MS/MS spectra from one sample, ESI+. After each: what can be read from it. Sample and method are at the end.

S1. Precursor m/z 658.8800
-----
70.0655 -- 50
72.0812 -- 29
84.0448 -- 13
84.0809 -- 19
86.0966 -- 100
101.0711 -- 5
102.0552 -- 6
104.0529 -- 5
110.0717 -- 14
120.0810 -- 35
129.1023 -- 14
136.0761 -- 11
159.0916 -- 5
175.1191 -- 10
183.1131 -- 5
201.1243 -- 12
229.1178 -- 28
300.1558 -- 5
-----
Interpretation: By mass alone: 159.0916 C10H11N2+, 136.0761 C8H10NO+, 120.0810 C8H10N+, 110.0717 C5H8N3+, 102.0552 C4H8NO2+, 86.0966 C5H12N+, 84.0809 C5H10N+, 84.0448 C4H6NO+, 72.0812 C4H10N+, 70.0655 C4H8N+. Observed at 241 s.

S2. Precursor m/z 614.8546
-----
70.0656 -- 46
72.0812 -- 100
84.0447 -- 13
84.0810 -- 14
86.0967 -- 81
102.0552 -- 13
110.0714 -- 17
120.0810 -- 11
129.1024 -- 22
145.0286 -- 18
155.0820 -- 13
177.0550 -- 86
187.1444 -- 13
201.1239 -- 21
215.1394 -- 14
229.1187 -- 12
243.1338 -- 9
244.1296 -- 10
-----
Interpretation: By mass alone: 155.0820 C7H11N2O2+, 120.0810 C8H10N+, 110.0714 C5H8N3+, 102.0552 C4H8NO2+, 86.0967 C5H12N+, 84.0810 C5H10N+, 84.0447 C4H6NO+, 72.0812 C4H10N+, 70.0656 C4H8N+. Observed at 189 s.

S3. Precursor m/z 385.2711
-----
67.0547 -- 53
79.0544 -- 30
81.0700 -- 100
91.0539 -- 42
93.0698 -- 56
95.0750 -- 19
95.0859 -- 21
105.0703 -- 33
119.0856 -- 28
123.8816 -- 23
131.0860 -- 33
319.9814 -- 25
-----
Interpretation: Formula candidates: C23H38NaO3+, score 0.44; C20H37N2O5+, score 0.12. By mass alone: 131.0860 C10H11+, 119.0856 C9H11+, 105.0703 C8H9+, 95.0859 C7H11+, 93.0698 C7H9+, 91.0539 C7H7+, 81.0700 C6H9+, 79.0544 C6H7+, 67.0547 C5H7+. Observed at 432 s.

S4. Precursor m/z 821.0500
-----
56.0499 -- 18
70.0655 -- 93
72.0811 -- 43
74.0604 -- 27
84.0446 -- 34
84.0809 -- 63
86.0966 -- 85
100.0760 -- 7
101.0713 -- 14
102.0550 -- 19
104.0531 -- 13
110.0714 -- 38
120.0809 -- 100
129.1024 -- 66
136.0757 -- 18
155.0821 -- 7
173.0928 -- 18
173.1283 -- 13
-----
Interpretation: By mass alone: 173.0928 C7H13N2O3+, 155.0821 C7H11N2O2+, 120.0809 C8H10N+, 110.0714 C5H8N3+, 102.0550 C4H8NO2+, 101.0713 C4H9N2O+, 100.0760 C5H10NO+, 86.0966 C5H12N+, 84.0809 C5H10N+, 84.0446 C4H6NO+, 74.0604 C3H8NO+, 72.0811 C4H10N+, 70.0655 C4H8N+, 56.0499 C3H6N+. Observed at 244 s.

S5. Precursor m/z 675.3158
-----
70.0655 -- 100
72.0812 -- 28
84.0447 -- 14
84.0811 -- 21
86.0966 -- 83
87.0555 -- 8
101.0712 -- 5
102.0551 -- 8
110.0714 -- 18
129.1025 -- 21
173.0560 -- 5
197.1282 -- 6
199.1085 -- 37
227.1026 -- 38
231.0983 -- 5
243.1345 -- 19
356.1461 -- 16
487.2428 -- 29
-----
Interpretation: By mass alone: 173.0560 C6H9N2O4+, 110.0714 C5H8N3+, 102.0551 C4H8NO2+, 101.0712 C4H9N2O+, 87.0555 C3H7N2O+, 86.0966 C5H12N+, 84.0811 C5H10N+, 84.0447 C4H6NO+, 72.0812 C4H10N+, 70.0655 C4H8N+. Observed at 141 s.

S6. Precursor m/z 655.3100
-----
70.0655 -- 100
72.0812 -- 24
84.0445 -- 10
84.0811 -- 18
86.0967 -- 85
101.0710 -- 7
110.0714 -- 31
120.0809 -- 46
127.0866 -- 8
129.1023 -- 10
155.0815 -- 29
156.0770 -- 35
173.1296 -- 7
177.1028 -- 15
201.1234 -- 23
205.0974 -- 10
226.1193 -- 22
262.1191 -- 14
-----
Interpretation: Tentatively CC(C)CC(NC(=O)CNC(=O)C(Cc1ccccc1)NC(=O)CN)C(=O)NC(Cc1ccccc1)C(=O)NC(CC(=O)O)C(=O)O or a related isomer (C32H42N6O9, [M+H]+). Class: Polypeptides. A better scan would help confirm this. Confidence 0.50. Observed at 218 s.
Ranked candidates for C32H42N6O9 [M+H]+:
CC(C)CC(NC(=O)CNC(=O)C(Cc1ccccc1)NC(=O)CN)C(=O)NC(Cc1ccccc1)C(=O)NC(CC(=O)O)C(=O)O (0.29)
CCC(C)C(NC(=O)CNC(=O)C(Cc1ccccc1)NC(=O)CN)C(=O)NC(Cc1ccccc1)C(=O)NC(CC(=O)O)C(=O)O (in silico) (0.03)
something else (0.68)
Peaks:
m/z 262.1191 C13H16N3O3+
m/z 226.1193 C10H16N3O3+
m/z 205.0974 C11H13N2O2+
m/z 201.1234 C9H17N2O3+
m/z 177.1028 C10H13N2O+
m/z 173.1296 C8H17N2O2+
m/z 156.0770 C6H10N3O2+
m/z 155.0815 C7H11N2O2+
m/z 127.0866 C6H11N2O+
m/z 120.0809 C8H10N+
m/z 110.0714 C5H8N3+
m/z 101.0710 C4H9N2O+
m/z 86.0967 C5H12N+
m/z 84.0811 C5H10N+
m/z 84.0445 C4H6NO+
m/z 72.0812 C4H10N+
m/z 70.0655 C4H8N+

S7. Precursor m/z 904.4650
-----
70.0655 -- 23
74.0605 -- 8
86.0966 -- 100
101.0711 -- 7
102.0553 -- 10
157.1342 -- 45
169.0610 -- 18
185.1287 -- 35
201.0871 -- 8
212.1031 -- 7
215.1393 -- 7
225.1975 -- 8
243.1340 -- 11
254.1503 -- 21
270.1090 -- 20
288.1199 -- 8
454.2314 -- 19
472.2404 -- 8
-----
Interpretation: Tentative composition C50H67KN5O8+. This ion alone may not settle the call. Confidence 0.51. Observed at 160 s.
Peaks:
m/z 288.1199 C11H18N3O6+
m/z 270.1090 C11H16N3O5+
m/z 254.1503 C12H20N3O3+
m/z 243.1340 C11H19N2O4+
m/z 225.1975 C13H25N2O+
m/z 215.1393 C10H19N2O3+
m/z 212.1031 C9H14N3O3+
m/z 201.0871 C8H13N2O4+
m/z 185.1287 C9H17N2O2+
m/z 169.0610 C7H9N2O3+
m/z 157.1342 C8H17N2O+
m/z 102.0553 C4H8NO2+
m/z 101.0711 C4H9N2O+
m/z 86.0966 C5H12N+
m/z 74.0605 C3H8NO+
m/z 70.0655 C4H8N+

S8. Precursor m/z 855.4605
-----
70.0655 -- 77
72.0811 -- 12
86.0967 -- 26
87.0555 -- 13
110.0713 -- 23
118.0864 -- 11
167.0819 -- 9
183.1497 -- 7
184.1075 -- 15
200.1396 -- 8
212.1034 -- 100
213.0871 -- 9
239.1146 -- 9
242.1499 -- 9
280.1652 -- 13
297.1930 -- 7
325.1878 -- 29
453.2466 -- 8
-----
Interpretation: By mass alone: 167.0819 C8H11N2O2+, 118.0864 C5H12NO2+, 110.0713 C5H8N3+, 87.0555 C3H7N2O+, 86.0967 C5H12N+, 72.0811 C4H10N+, 70.0655 C4H8N+. Observed at 162 s.

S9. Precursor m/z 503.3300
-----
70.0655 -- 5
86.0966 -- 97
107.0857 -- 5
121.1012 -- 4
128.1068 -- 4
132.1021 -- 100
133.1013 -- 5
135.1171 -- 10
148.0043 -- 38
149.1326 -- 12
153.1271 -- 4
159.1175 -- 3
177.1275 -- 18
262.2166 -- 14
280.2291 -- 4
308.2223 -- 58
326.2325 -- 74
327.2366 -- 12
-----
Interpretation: By mass alone: 149.1326 C11H17+, 135.1171 C10H15+, 132.1021 C6H14NO2+, 107.0857 C8H11+, 86.0966 C5H12N+, 70.0655 C4H8N+. Observed at 251 s.

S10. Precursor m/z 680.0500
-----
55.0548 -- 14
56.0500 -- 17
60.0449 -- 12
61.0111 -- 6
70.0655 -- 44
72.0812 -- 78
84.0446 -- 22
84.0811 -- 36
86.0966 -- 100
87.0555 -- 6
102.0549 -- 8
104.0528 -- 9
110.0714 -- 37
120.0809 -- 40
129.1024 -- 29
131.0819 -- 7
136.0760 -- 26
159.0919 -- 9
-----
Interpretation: By mass alone: 159.0919 C10H11N2+, 136.0760 C8H10NO+, 131.0819 C5H11N2O2+, 120.0809 C8H10N+, 110.0714 C5H8N3+, 102.0549 C4H8NO2+, 87.0555 C3H7N2O+, 86.0966 C5H12N+, 84.0811 C5H10N+, 84.0446 C4H6NO+, 72.0812 C4H10N+, 70.0655 C4H8N+, 60.0449 C2H6NO+, 56.0500 C3H6N+, 55.0548 C4H7+. Observed at 285 s.

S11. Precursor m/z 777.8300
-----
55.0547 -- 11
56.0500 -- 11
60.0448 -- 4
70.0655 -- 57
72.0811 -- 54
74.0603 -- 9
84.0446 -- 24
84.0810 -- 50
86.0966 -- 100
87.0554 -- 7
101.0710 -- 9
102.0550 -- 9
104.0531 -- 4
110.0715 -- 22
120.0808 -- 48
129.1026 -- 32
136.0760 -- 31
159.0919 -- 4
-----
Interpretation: By mass alone: 136.0760 C8H10NO+, 120.0808 C8H10N+, 110.0715 C5H8N3+, 102.0550 C4H8NO2+, 101.0710 C4H9N2O+, 87.0554 C3H7N2O+, 86.0966 C5H12N+, 84.0810 C5H10N+, 84.0446 C4H6NO+, 74.0603 C3H8NO+, 72.0811 C4H10N+, 70.0655 C4H8N+, 56.0500 C3H6N+, 55.0547 C4H7+. Observed at 287 s.

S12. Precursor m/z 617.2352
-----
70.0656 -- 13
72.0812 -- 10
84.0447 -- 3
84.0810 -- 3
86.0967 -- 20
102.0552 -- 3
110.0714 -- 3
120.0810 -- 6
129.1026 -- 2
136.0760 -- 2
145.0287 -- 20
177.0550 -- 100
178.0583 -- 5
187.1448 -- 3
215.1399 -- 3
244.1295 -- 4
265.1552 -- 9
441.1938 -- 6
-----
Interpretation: By mass alone: 120.0810 C8H10N+, 86.0967 C5H12N+, 72.0812 C4H10N+, 70.0656 C4H8N+. Observed at 191 s.

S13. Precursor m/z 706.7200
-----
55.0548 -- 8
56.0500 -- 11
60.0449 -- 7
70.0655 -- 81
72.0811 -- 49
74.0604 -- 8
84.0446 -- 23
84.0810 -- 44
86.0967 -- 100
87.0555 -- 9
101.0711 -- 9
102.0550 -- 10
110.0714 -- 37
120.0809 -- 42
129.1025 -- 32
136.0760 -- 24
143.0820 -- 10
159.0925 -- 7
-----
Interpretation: Formula candidates: C50H92N+, score 0.23; C45H92N3O2+, score 0.16. By mass alone: 159.0925 C10H11N2+, 143.0820 C6H11N2O2+, 136.0760 C8H10NO+, 120.0809 C8H10N+, 110.0714 C5H8N3+, 102.0550 C4H8NO2+, 101.0711 C4H9N2O+, 87.0555 C3H7N2O+, 86.0967 C5H12N+, 84.0810 C5H10N+, 84.0446 C4H6NO+, 74.0604 C3H8NO+, 72.0811 C4H10N+, 70.0655 C4H8N+, 60.0449 C2H6NO+, 56.0500 C3H6N+, 55.0548 C4H7+. Observed at 283 s.

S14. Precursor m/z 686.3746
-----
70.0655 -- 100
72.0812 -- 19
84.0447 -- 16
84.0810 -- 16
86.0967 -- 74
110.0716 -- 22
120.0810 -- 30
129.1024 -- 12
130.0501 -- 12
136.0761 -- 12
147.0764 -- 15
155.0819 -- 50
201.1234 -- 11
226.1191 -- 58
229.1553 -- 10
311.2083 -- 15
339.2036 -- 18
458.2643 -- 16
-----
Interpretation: By mass alone: 155.0819 C7H11N2O2+, 147.0764 C5H11N2O3+, 136.0761 C8H10NO+, 130.0501 C5H8NO3+, 120.0810 C8H10N+, 110.0716 C5H8N3+, 86.0967 C5H12N+, 84.0810 C5H10N+, 84.0447 C4H6NO+, 72.0812 C4H10N+, 70.0655 C4H8N+. Observed at 182 s.

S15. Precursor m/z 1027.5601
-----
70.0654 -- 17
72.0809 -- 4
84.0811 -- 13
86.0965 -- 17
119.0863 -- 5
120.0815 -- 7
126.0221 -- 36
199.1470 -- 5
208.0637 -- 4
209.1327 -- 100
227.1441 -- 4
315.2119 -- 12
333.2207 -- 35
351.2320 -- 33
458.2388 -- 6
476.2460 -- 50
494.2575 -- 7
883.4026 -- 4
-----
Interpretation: Tentative composition C52H87N2O14S2+. Confidence 0.55. Observed at 225 s.
Peaks:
m/z 227.1441 C16H19O+
m/z 208.0637 C7H14NO4S+
m/z 126.0221 C2H8NO3S+
m/z 120.0815 C8H10N+
m/z 119.0863 C9H11+
m/z 86.0965 C5H12N+
m/z 84.0811 C5H10N+
m/z 70.0654 C4H8N+

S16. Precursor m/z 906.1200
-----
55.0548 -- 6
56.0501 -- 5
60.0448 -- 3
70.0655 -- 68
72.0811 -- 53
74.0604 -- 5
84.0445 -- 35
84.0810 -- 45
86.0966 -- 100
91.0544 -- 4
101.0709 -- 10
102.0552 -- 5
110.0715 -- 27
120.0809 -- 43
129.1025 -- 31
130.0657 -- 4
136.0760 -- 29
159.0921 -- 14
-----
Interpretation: By mass alone: 159.0921 C10H11N2+, 136.0760 C8H10NO+, 120.0809 C8H10N+, 110.0715 C5H8N3+, 102.0552 C4H8NO2+, 101.0709 C4H9N2O+, 86.0966 C5H12N+, 84.0810 C5H10N+, 84.0445 C4H6NO+, 72.0811 C4H10N+, 70.0655 C4H8N+, 56.0501 C3H6N+, 55.0548 C4H7+. Observed at 295 s.

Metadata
Organism: Mus musculus
Mass spectrometer: Q Exactive
Run details: extract: methanol-water (1:1); material: ileum; method: reverse phase C18, positive ESI, Q Exactive
Study: ABX 3D Mouse Plates 1-16
Keywords: 3DMouse
MassIVE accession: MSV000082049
